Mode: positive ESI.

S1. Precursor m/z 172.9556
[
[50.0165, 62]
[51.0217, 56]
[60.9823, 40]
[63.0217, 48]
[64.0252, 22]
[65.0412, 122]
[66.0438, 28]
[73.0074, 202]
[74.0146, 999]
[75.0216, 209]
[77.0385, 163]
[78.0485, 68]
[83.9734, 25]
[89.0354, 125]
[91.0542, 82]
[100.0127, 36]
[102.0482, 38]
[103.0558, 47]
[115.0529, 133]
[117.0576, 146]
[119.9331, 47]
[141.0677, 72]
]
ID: Candidate ion formulas, none certain: C7H3Cl2O+ (score 0.43, explains 43%). RT 97 s.

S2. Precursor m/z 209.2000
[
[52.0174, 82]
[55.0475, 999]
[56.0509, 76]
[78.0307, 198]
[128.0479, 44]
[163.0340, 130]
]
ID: Tentative composition C13H25N2+. A better scan would help confirm this. Much of the strong signal is not assigned to this ion. RT 92 s.

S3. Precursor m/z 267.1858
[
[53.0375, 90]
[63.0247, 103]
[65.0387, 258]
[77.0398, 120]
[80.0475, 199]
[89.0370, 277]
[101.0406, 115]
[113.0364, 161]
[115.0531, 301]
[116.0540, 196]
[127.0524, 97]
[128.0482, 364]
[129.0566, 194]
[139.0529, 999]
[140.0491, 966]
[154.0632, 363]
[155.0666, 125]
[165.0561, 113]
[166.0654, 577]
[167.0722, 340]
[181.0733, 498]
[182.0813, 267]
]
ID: Probably not a sample metabolite as such: calcium adduct ion, CaC14H29NO+. Confidence 0.55. RT 100 s.

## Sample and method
Source: Antarctic bacteria
Mass spectrometer: Agilent QTOF
Study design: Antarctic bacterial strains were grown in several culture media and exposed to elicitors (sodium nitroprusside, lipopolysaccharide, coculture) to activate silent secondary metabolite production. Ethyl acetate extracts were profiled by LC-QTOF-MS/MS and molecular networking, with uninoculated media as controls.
Sample: medium: ES; treatment: sodium nitroprusside (SNP)
Study: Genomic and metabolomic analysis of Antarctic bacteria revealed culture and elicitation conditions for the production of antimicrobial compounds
